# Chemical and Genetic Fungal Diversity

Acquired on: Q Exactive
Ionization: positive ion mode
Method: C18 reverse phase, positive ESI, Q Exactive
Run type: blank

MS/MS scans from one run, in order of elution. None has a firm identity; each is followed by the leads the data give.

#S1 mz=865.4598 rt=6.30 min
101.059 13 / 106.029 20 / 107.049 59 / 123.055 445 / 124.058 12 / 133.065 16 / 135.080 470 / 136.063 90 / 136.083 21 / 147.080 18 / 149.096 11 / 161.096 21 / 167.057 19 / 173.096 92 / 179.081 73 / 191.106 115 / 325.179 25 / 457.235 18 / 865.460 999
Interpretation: By mass alone: 135.080 C9H11O+, 123.055 C6H7N2O+, 107.049 C7H7O+.

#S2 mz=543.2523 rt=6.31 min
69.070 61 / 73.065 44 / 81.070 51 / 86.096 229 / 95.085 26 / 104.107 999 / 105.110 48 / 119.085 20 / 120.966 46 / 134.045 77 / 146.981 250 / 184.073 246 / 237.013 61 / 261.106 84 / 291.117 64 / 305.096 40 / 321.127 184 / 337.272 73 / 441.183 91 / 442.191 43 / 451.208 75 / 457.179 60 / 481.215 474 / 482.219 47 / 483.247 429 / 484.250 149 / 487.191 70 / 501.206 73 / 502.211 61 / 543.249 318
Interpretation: By mass alone: 104.107 C5H14NO+, 86.096 C5H12N+, 81.070 C6H9+, 69.070 C5H9+. Commonly read as 104.107 (choline), though other structures fit.

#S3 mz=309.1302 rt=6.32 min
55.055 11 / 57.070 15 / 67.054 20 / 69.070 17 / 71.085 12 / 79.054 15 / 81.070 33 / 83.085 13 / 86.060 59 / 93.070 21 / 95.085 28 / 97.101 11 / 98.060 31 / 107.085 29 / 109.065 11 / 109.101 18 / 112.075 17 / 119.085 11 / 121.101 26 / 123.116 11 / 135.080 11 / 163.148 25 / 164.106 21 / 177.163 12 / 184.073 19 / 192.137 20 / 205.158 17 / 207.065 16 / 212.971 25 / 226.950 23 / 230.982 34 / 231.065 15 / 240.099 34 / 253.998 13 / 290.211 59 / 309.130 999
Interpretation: By mass alone: 135.080 C9H11O+, 123.116 C9H15+, 121.101 C9H13+, 119.085 C9H11+, 112.075 C6H10NO+, 109.101 C8H13+, 109.065 C7H9O+, 107.085 C8H11+, 98.060 C5H8NO+, 97.101 C7H13+, 95.085 C7H11+, 93.070 C7H9+, 86.060 C4H8NO+, 83.085 C6H11+, 81.070 C6H9+, 79.054 C6H7+, 71.085 C5H11+, 69.070 C5H9+, 67.054 C5H7+, 57.070 C4H9+, 55.055 C4H7+.

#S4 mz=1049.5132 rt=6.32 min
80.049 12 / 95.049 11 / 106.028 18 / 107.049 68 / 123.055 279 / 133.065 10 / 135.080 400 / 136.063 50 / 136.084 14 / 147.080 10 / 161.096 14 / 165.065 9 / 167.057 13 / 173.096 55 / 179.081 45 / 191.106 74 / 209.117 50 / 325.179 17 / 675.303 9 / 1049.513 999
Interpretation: By mass alone: 135.080 C9H11O+, 123.055 C6H7N2O+, 107.049 C7H7O+.

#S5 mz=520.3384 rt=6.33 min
60.081 49 C3H10N+ / 86.096 178 C5H12N+ / 104.107 754 C5H14NO+ / 125.000 62 C2H6O4P+ / 146.981 22 / 184.073 999 C5H15NO4P+ / 185.076 24 / 306.278 31 / 502.328 49 C26H49NO6P+ (loss of H2O) / 520.338 157 precursor
Interpretation: C26H51NO7P+; most likely C26H50NO7P as [M+H]+. No structure assigned.

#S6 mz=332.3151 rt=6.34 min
56.050 61 C3H6N+ / 57.070 100 C4H9+ / 58.065 58 C3H8N+ / 60.044 21 C2H6NO+ / 69.070 27 C5H9+ / 71.085 84 C5H11+ / 74.060 96 C3H8NO+ / 81.070 55 C6H9+ / 85.101 64 C6H13+ / 86.060 23 C4H8NO+ / 88.075 74 C4H10NO+ / 95.085 63 C7H11+ / 102.055 24 C4H8NO2+ / 107.085 29 C8H11+ / 109.101 30 C8H13+ / 118.086 37 C5H12NO2+ / 122.081 100 C4H12NO3+ / 133.100 22 C10H13+ / 135.116 21 C10H15+ / 149.059 31 / 152.034 54 / 161.096 32 / 163.148 113 C12H19+ / 170.045 35 / 188.055 110 / 268.046 27 / 284.294 401 C18H38NO+ (loss of CH4O2) / 285.297 51 / 286.057 28 / 287.056 38 / 291.061 31 / 304.189 63 / 313.273 22 / 314.174 21 / 314.305 24 C19H40NO2+ (loss of H2O) / 332.315 999 precursor
Interpretation: Ion formula probably C19H42NO3+.

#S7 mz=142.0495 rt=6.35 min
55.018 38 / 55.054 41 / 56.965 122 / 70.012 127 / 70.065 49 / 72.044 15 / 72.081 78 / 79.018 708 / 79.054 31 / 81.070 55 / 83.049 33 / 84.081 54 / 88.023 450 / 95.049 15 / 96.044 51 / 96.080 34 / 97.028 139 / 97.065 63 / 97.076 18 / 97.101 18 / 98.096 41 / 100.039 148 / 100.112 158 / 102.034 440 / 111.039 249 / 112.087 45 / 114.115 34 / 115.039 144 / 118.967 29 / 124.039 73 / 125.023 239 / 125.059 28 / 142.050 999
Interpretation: Ion formula probably C6H8NO3+.

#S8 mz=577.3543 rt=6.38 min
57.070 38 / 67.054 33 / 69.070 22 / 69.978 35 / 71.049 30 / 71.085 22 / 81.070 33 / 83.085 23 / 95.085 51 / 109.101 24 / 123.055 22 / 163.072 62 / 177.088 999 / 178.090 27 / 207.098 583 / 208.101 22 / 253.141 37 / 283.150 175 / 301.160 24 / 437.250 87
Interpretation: Ion formula probably C40H46N2Na+. This ion alone may not settle the call. Much of the strong signal is not assigned to this ion.

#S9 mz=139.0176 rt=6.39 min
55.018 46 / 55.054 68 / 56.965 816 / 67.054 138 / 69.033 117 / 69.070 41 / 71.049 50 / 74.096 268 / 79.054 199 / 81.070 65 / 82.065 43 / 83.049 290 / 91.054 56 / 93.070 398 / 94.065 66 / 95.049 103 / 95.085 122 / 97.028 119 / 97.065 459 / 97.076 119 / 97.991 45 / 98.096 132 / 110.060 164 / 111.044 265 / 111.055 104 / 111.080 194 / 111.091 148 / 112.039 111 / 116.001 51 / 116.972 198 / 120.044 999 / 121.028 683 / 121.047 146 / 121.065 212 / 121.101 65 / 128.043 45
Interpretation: Probably not a sample metabolite as such: calcium adduct ion, CaC4H7N2O+. A better scan would help confirm this.

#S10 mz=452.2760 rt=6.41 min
163.024 9 / 192.099 7 C9H15NNaO2+ / 236.089 184 C10H15NNaO4+ / 237.092 10 / 257.187 54 C16H26NaO+ / 258.191 8 / 380.219 15 C22H31NNaO3+ (loss of C4H8O) / 434.266 126 C26H37NNaO3+ (loss of H2O) / 435.270 20 / 452.276 999 precursor
Interpretation: [M+Na]+ of C26H39NO4; a weak lead is Antibiotic PF 1052, CCC(C)C1C(=O)C(=C(O)C2C3C(C)CC(C)CC3C=CC2C2(C)OC2C)C(=O)N1C or something close to it.
Structure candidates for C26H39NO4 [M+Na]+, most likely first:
Antibiotic PF 1052, CCC(C)C1C(=O)C(=C(O)C2C3C(C)CC(C)CC3C=CC2C2(C)OC2C)C(=O)N1C 0.54
C=C(C(C)O)C1C=CC2CC(C)CC(C)C2C1C(O)=C1C(=O)C(C(C)CC)N(C)C1=O 0.04
Trichobotrysin A, CCC(C)C1C(=O)C(=C(O)C2C3C(C)CCCC3C=C(C)C2C2(C)OC2C)C(=O)N1C 0.04
none of these 0.38

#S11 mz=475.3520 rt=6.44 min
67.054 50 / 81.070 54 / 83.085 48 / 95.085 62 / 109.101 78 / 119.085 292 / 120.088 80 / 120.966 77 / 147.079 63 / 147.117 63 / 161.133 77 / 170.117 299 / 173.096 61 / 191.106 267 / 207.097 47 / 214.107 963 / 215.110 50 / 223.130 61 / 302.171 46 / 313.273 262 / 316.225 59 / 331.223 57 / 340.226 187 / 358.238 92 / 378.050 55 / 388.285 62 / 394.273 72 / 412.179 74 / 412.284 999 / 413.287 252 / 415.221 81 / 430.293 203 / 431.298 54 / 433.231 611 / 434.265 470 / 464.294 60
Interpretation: Losses from the precursor: C2H7N to 430.293. By mass alone: 170.117 C9H16NO2+, 161.133 C12H17+, 147.117 C11H15+, 119.085 C9H11+, 109.101 C8H13+, 95.085 C7H11+, 81.070 C6H9+, 67.054 C5H7+.

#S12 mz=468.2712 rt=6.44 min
218.078 69 C10H13NNaO3+ / 234.073 43 C10H13NNaO4+ / 432.251 27 / 450.260 999 C26H37NNaO4+ (loss of H2O) / 451.264 170 / 468.271 230 precursor
Interpretation: C26H39NNaO5+; most likely C26H39NO5 as [M+Na]+. No structure assigned.

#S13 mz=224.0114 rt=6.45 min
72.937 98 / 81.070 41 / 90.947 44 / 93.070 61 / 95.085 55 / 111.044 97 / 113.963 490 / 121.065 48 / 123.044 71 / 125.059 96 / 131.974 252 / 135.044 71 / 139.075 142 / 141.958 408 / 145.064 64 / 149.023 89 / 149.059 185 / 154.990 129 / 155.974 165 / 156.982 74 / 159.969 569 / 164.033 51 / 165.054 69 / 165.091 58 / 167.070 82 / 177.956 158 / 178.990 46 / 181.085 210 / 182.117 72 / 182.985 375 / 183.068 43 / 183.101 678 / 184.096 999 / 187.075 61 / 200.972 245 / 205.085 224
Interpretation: Probably not a sample metabolite as such: iron adduct ion, FeC7H10N3O2+.

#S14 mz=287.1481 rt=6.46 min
69.033 76 C4H5O+ / 81.070 26 / 113.059 999 C6H9O2+ / 114.063 33 / 120.081 23 / 165.054 125 / 269.079 44
Interpretation: [M+H]+ of C14H22O6; best candidate, uncertain: C=C(C)C(=O)OCCOCCOCCOC(=O)C(=C)C.
Structure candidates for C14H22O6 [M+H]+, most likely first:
C=C(C)C(=O)OCCOCCOCCOC(=O)C(=C)C 0.69
none of these 0.31

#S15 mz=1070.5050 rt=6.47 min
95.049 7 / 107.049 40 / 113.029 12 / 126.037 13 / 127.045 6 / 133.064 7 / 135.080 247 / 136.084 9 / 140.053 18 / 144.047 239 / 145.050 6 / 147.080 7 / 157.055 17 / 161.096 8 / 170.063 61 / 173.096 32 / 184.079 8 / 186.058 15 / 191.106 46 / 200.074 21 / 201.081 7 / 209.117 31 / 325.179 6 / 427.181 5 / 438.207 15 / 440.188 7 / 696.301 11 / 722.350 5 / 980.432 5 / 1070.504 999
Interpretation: By mass alone: 135.080 C9H11O+, 107.049 C7H7O+.

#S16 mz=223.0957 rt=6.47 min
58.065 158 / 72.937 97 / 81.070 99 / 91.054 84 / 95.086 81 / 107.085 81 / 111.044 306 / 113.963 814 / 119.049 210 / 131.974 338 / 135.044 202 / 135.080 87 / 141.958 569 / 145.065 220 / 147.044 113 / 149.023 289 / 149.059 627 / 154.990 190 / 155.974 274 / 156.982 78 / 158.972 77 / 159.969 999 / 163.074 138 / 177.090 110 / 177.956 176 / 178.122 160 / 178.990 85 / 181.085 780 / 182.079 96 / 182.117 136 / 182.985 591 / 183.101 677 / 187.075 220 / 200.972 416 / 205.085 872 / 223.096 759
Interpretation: C12H15O4+; most likely C12H14O4 as [M+H]+. No structure assigned.
